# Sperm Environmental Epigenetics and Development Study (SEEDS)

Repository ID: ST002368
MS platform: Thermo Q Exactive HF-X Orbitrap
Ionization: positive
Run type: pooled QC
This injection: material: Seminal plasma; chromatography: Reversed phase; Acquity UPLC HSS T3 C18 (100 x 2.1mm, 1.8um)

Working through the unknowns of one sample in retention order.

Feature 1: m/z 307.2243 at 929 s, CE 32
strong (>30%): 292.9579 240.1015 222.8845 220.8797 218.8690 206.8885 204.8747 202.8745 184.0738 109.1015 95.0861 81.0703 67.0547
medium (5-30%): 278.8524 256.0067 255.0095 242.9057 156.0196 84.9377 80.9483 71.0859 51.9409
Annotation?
Fragments with one fitting formula: 109.1015 C8H13+, 95.0861 C7H11+, 81.0703 C6H9+, 71.0859 C5H11+, 67.0547 C5H7+. No confident formula. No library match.

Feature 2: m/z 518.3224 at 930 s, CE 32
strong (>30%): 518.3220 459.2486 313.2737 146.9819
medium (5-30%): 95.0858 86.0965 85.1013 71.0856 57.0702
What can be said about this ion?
Likely the lipid LPC 16:0 (C24H50NO7P, [M+Na]+). (p = 0.73).
Peak formulas, by exact mass: 57.0702: C4H9+ | 71.0856: C5H11+ | 85.1013: C6H13+ | 86.0965: C5H12N+ | 95.0858: C7H11+ | 146.9819: C2H5NaO4P+ | 313.2737: C19H37O3+ | 459.2486: C21H41NaO7P+ (C3H9N lost) | 518.3220: C24H50NNaO7P+ (precursor)

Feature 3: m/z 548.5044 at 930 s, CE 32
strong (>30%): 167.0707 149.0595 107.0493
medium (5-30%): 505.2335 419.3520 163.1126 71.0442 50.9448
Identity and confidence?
Likely Irganox 1076, CCCCCCCCCCCCCCCCCCOC(=O)CCc1cc(C(C)(C)C)c(O)c(C(C)(C)C)c1 or a close isomer (C35H62O3, [M+NH4]+). (p = 0.80).
Chance of each structure for C35H62O3 [M+NH4]+: 80% Irganox 1076, CCCCCCCCCCCCCCCCCCOC(=O)CCc1cc(C(C)(C)C)c(O)c(C(C)(C)C)c1 | 20% not listed
Peak formulas, by exact mass: 107.0493: C7H7O+ | 149.0595: C9H9O2+ | 163.1126: C11H15O+ | 167.0707: C9H11O3+ | 419.3520: C27H47O3+

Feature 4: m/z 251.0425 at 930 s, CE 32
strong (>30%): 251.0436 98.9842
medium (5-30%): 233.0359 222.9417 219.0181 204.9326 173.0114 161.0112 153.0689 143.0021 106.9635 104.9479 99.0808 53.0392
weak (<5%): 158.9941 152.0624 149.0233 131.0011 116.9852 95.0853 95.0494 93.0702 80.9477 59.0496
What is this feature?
Likely metal adduct ion. (p = 0.53) The spectrum may be mixed.

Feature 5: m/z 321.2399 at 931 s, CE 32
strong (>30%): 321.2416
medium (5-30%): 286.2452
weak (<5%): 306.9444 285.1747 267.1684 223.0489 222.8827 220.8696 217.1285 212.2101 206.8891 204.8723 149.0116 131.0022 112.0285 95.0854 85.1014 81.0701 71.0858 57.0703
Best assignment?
Tentative composition C18H34NaO3+. A better scan would help confirm this.

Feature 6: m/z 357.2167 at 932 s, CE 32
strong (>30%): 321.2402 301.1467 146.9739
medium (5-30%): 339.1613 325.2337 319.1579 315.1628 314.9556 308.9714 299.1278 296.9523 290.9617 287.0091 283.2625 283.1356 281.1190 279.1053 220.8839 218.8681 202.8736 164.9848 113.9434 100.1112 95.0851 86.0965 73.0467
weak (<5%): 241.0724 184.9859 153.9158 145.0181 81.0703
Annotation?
Tentative composition C18H35ClNaO3+. A better scan would help confirm this. Some main peaks are unassigned, so the spectrum may be mixed. The spectrum may be mixed.

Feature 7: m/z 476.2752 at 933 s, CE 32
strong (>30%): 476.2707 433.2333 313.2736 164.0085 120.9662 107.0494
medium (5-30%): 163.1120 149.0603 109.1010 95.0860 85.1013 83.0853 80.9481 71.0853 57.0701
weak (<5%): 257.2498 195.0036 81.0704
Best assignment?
Likely formula C21H44NO7P ([M+Na]+, ion C21H44NNaO7P+). Class: Glycerophospholipids. (p = 0.97).
Peak formulas, by exact mass: 57.0701: C4H9+ | 71.0853: C5H11+ | 81.0704: C6H9+ | 83.0853: C6H11+ | 85.1013: C6H13+ | 95.0860: C7H11+ | 107.0494: C7H7O+ | 109.1010: C8H13+ | 149.0603: C9H9O2+ | 163.1120: C11H15O+ | 164.0085: C2H8NNaO4P+ | 195.0036: C3H9NaO6P+ | 313.2736: C19H37O3+ | 433.2333: C19H39NaO7P+ (C2H5N lost) | 476.2707: C21H44NNaO7P+ (precursor)

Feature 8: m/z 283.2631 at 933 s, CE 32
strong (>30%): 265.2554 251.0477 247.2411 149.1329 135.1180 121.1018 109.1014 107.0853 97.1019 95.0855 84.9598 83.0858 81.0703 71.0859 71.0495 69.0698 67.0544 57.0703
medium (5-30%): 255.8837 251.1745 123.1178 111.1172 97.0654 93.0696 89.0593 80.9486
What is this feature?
Likely formula C18H34O2 ([M+H]+, ion C18H35O2+). (p = 0.79).
Peak formulas, by exact mass: 57.0703: C4H9+ | 67.0544: C5H7+ | 69.0698: C5H9+ | 71.0495: C4H7O+ | 71.0859: C5H11+ | 81.0703: C6H9+ | 83.0858: C6H11+ | 93.0696: C7H9+ | 95.0855: C7H11+ | 97.0654: C6H9O+ | 97.1019: C7H13+ | 107.0853: C8H11+ | 109.1014: C8H13+ | 111.1172: C8H15+ | 121.1018: C9H13+ | 123.1178: C9H15+ | 149.1329: C11H17+

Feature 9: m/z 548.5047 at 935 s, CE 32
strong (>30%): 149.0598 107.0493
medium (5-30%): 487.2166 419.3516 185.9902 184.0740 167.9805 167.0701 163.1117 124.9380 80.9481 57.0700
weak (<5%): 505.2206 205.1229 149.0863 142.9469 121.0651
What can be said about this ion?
Likely Irganox 1076, CCCCCCCCCCCCCCCCCCOC(=O)CCc1cc(C(C)(C)C)c(O)c(C(C)(C)C)c1 or a close isomer (C35H62O3, [M+NH4]+). (p = 0.80).
Chance of each structure for C35H62O3 [M+NH4]+: 80% Irganox 1076, CCCCCCCCCCCCCCCCCCOC(=O)CCc1cc(C(C)(C)C)c(O)c(C(C)(C)C)c1 | 20% not listed
Peak formulas, by exact mass: 57.0700: C4H9+ | 107.0493: C7H7O+ | 121.0651: C8H9O+ | 149.0598: C9H9O2+ | 163.1117: C11H15O+ | 167.0701: C9H11O3+ | 205.1229: C13H17O2+ | 419.3516: C27H47O3+

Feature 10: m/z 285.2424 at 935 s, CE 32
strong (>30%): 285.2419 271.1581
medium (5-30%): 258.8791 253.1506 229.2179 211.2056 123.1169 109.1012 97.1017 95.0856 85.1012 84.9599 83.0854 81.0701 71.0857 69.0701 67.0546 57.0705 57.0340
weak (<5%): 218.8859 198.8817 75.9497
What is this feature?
Ion formula C17H33O3+; adduct and structure open. Class: Glycerolipids. (p = 1.00).
Peak formulas, by exact mass: 57.0340: C3H5O+ | 57.0705: C4H9+ | 67.0546: C5H7+ | 69.0701: C5H9+ | 71.0857: C5H11+ | 81.0701: C6H9+ | 83.0854: C6H11+ | 85.1012: C6H13+ | 95.0856: C7H11+ | 97.1017: C7H13+ | 109.1012: C8H13+ | 123.1169: C9H15+ | 211.2056: C14H27O+ (C3H6O2 lost) | 285.2419: C17H33O3+ (precursor)

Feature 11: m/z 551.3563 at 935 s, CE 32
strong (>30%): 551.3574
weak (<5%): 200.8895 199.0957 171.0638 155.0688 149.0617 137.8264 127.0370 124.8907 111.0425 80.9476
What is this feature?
Likely formula C29H52O8 ([M+Na]+, ion C29H52NaO8+). Class: Benzene and substituted derivatives. A better scan would help confirm this. (p = 0.92).
Chance of each structure for C29H52O8 [M+Na]+: 44% CCCCCCC(C)(C)c1ccc(OCCOCCOCCOCCOCCOCCOCCO)cc1 | 3% CCC(C)(C)CC(C)(C)c1ccc(OCCOCCOCCOCCOCCOCCOCCO)cc1 (in silico) | 53% not listed
Peak formulas, by exact mass: 111.0425: C4H8NaO2+ | 127.0370: C4H8NaO3+ | 155.0688: C6H12NaO3+ | 171.0638: C6H12NaO4+ | 199.0957: C10H15O4+ | 551.3574: C29H52NaO8+ (precursor)

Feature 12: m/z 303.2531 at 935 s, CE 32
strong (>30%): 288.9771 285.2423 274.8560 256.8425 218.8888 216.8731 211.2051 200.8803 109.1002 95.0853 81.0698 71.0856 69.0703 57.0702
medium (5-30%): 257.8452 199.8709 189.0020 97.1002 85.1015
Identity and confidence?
Ion formula C17H35O4+; adduct and structure open. The spectrum may be mixed.

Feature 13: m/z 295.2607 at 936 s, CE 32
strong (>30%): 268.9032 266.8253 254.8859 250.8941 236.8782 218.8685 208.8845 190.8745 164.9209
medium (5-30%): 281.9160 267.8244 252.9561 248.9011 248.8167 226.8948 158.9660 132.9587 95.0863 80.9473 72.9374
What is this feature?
Likely inorganic or metal-containing ion. (p = 0.80) The spectrum may be mixed.

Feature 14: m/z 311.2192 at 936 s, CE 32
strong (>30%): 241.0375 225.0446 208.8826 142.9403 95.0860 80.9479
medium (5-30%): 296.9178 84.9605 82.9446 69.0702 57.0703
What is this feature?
Fragments with one fitting formula: 95.0860 C7H11+, 69.0702 C5H9+, 57.0703 C4H9+. No confident formula. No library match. The spectrum may be mixed.

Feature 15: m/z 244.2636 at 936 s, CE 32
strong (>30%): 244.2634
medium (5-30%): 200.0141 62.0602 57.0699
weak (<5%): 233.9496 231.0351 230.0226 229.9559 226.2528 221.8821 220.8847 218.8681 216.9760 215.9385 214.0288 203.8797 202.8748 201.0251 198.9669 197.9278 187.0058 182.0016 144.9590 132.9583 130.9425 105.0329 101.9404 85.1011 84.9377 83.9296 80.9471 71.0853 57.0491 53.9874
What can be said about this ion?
Likely formula C15H33NO ([M+H]+, ion C15H34NO+).

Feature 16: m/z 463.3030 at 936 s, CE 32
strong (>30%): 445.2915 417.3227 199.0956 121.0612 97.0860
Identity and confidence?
Tentative composition C25H44NaO6+. A better scan would help confirm this.
